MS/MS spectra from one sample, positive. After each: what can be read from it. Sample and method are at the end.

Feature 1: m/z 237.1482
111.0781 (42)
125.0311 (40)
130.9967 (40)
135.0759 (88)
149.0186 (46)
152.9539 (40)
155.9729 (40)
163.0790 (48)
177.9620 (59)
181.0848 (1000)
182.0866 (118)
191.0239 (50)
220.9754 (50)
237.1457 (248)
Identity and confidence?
Tentative composition C14H21O3+. Confidence 0.79. Retention 385 s.
Annotated peaks: 181.0848: C10H13O3+ loss of C4H8; 237.1457: precursor

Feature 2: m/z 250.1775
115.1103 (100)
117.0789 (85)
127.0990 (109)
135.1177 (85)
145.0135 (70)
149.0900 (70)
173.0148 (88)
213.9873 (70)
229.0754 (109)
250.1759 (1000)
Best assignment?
Tentative composition C13H25NNaO2+. Another ion of the same compound would help confirm this. Retention 386 s.

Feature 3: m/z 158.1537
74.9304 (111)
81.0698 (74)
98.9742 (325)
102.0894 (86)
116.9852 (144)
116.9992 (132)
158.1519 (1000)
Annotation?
Tentative composition C9H20NO+. Retention 382 s.

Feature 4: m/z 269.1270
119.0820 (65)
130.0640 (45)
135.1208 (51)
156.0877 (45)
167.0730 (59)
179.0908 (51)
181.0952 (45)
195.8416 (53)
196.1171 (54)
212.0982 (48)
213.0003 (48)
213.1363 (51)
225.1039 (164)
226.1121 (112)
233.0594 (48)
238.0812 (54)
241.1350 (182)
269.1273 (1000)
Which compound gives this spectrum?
The ion is C16H17N2O2+. This scan alone may not settle the call. Retention 378 s.

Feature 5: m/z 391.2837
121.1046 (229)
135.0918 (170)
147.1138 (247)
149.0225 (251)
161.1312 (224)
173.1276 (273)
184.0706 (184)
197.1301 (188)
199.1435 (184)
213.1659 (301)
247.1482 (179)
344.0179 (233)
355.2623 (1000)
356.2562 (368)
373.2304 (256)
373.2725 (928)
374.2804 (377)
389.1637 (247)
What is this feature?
The ion is C24H39O4+. Much of the strong signal is not assigned to this ion. Retention 376 s.

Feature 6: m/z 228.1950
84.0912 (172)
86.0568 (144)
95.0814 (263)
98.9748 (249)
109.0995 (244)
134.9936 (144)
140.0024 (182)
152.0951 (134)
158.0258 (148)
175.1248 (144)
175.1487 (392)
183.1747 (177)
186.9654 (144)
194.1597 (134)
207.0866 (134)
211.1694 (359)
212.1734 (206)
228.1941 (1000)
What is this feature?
The ion is C13H26NO2+. Much of the strong signal is not assigned to this ion. Retention 386 s.

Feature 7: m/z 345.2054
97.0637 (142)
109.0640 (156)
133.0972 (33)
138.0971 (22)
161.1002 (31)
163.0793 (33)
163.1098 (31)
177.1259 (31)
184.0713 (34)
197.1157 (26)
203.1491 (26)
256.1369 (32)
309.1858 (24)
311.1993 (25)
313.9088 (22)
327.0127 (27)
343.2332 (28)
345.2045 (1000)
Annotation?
Ion C21H29O4+, likely [M+H]+ of C21H28O4; structure open. Retention 386 s.

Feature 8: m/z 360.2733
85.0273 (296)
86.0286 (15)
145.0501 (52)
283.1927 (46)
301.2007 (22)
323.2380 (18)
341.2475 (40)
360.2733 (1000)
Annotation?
Tentative composition C19H38NO5+. This scan alone may not settle the call. Confidence 0.81. Retention 379 s.
Annotated peaks: 85.0273: C4H5O2+; 301.2007: C16H29O5+ loss of C3H9N; 360.2733: precursor

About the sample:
Source: Mus musculus
Instrument: Bruker impact HD (Q-TOF)
Study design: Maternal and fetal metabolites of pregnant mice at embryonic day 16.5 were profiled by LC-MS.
Time: embryonic day 16.5
Project: Maternal and fetal metabolites GF/SPF E16.5 (mouse)
Tags: Fetomaternal, Germ-Free, Pregnancy, Microbiome
